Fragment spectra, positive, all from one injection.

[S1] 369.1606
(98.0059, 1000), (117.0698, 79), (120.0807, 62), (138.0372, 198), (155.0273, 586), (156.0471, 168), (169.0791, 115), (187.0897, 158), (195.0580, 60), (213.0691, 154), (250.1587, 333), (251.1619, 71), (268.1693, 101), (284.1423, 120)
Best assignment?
Small ions: 120.0807 C8H10N+, 117.0698 C9H9+. Eluted at 316 s.

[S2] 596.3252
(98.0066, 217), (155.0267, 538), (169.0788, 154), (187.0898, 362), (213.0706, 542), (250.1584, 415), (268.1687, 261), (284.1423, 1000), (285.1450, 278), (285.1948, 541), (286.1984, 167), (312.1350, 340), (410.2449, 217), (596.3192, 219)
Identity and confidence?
[M+H]+ of C32H45N5O4S; a weak lead is CC(C)C(NC(=O)N(C)Cc1csc(C(C)(C)O)n1)C(=O)NC(Cc1ccccc1)CC(O)C(N)Cc1ccccc1 or something close to it. Likely class: Carboxylic acids and derivatives. Eluted at 317 s.
Peak assignments: m/z 410.2449 C24H32N3O3+; m/z 312.1350 C17H18N3O3+; m/z 213.0706 C17H9+; m/z 187.0898 C8H15N2OS+; m/z 169.0788 C8H13N2S+; m/z 155.0267 C6H7N2OS+; m/z 98.0066 C4H4NS+
Structure candidates for C32H45N5O4S [M+H]+, most likely first: CC(C)C(NC(=O)N(C)Cc1csc(C(C)(C)O)n1)C(=O)NC(Cc1ccccc1)CC(O)C(N)Cc1ccccc1 0.34; CC(C)C1=NC(CN(C)C(=O)NC(C(=O)NC(Cc2ccccc2)CC(O)C(N)Cc2ccccc2)C(C)C)=CS1=O 0.04; CC(C)c1scc(CN(C)C(=O)NC(C(=O)NC(Cc2ccccc2)CC(O)C(N)Cc2ccccc2)C(C)C)[n+]1[O-] 0.03; not listed 0.59

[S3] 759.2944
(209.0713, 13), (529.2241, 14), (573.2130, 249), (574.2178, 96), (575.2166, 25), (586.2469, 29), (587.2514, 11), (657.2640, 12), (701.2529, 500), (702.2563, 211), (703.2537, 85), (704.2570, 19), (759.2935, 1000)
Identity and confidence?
[M+Na]+ of C37H48N6O6S2; best candidate, uncertain: Hydroxy Ritonavir, CC(C)C(NC(=O)N(C)Cc1csc(C(C)(C)O)n1)C(=O)NC(Cc1ccccc1)CC(O)C(Cc1ccccc1)NC(=O)OCc1cncs1. Likely class: Carboxylic acids and derivatives. Eluted at 317 s.
Peak assignments: m/z 759.2935 C37H48N6NaO6S2+ (precursor); m/z 701.2529 C34H42N6NaO5S2+
Structure candidates for C37H48N6O6S2 [M+Na]+, most likely first: Hydroxy Ritonavir, CC(C)C(NC(=O)N(C)Cc1csc(C(C)(C)O)n1)C(=O)NC(Cc1ccccc1)CC(O)C(Cc1ccccc1)NC(=O)OCc1cncs1 0.57; not listed 0.43

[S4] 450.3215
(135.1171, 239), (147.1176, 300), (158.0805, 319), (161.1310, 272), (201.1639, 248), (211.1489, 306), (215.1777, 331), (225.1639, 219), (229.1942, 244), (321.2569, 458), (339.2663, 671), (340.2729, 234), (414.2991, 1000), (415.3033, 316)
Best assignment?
[M+H]+ of C26H43NO5, probably Glycoursodeoxycholic acid, CC(CCC(=O)NCC(=O)O)C1CCC2C3C(O)CC4CC(O)CCC4(C)C3CCC12C. Likely class: Steroids and steroid derivatives. Eluted at 321 s.
Peak assignments: m/z 414.2991 C26H40NO3+; m/z 321.2569 C24H33+; m/z 229.1942 C17H25+; m/z 225.1639 C17H21+; m/z 211.1489 C16H19+; m/z 201.1639 C15H21+; m/z 158.0805 C7H12NO3+; m/z 147.1176 C11H15+; m/z 135.1171 C10H15+
Structure candidates for C26H43NO5 [M+H]+, most likely first: Glycoursodeoxycholic acid, CC(CCC(=O)NCC(=O)O)C1CCC2C3C(O)CC4CC(O)CCC4(C)C3CCC12C 0.81; glycodeoxycholic acid, CC(CCC(=O)NCC(=O)O)C1CCC2C3CCC4CC(O)CCC4(C)C3CC(O)C12C 0.03; not listed 0.16

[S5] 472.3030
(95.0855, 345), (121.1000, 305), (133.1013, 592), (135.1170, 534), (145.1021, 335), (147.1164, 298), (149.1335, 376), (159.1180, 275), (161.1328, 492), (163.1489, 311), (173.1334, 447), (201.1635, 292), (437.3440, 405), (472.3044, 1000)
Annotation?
[M+Na]+ of C26H43NO5, probably Glycoursodeoxycholic acid, CC(CCC(=O)NCC(=O)O)C1CCC2C3C(O)CC4CC(O)CCC4(C)C3CCC12C. Likely class: Steroids and steroid derivatives. Another ion of the same compound would help confirm this. Eluted at 322 s.
Peak assignments: m/z 472.3044 C26H43NNaO5+ (precursor); m/z 201.1635 C15H21+; m/z 173.1334 C13H17+; m/z 163.1489 C12H19+; m/z 161.1328 C12H17+; m/z 147.1164 C11H15+; m/z 145.1021 C11H13+; m/z 135.1170 C10H15+; m/z 133.1013 C10H13+; m/z 95.0855 C7H11+

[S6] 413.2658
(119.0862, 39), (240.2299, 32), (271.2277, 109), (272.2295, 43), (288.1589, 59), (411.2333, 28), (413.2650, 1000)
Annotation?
Ion formula C24H38NaO4+; adduct and structure open. A better scan would help confirm this. Eluted at 328 s.

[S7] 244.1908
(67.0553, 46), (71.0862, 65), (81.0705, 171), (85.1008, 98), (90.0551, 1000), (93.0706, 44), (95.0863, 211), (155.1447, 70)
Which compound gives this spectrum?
Ion C13H26NO3+, likely [M+H]+ of C13H25NO3; structure open. Likely class: Carboxylic acids and derivatives. Eluted at 329 s.
Peak assignments: m/z 95.0863 C7H11+; m/z 93.0706 C7H9+; m/z 90.0551 C3H8NO2+; m/z 85.1008 C6H13+; m/z 81.0705 C6H9+; m/z 71.0862 C5H11+
Structure candidates for C13H25NO3 [M+H]+, most likely first: Ala-C10:0, CCCCCCCCCC(=O)NC(C)C(=O)O 0.24; not listed 0.76

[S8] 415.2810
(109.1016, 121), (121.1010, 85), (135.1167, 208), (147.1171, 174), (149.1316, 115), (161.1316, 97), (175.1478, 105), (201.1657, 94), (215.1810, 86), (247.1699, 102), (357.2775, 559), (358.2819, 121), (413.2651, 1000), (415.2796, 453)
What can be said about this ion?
Ion formula C24H40NaO4+; adduct and structure open. Likely class: Steroids and steroid derivatives. Eluted at 334 s.
Peak assignments: m/z 415.2796 C24H40NaO4+ (precursor); m/z 247.1699 C16H23O2+; m/z 175.1478 C13H19+; m/z 161.1316 C12H17+; m/z 149.1316 C11H17+; m/z 147.1171 C11H15+; m/z 135.1167 C10H15+; m/z 121.1010 C9H13+; m/z 109.1016 C8H13+

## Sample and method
Organism or sample type: Homo sapiens
Acquired on: maXis
Preparation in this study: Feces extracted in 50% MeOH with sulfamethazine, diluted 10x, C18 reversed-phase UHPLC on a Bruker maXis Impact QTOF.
This injection: method: C18 RP-UHPLC, Bruker maXis Impact; extract: 50% methanol; treatment: with buffer; clinical group: HIV infection with opioid and methamphetamine addiction; material: feces
Project: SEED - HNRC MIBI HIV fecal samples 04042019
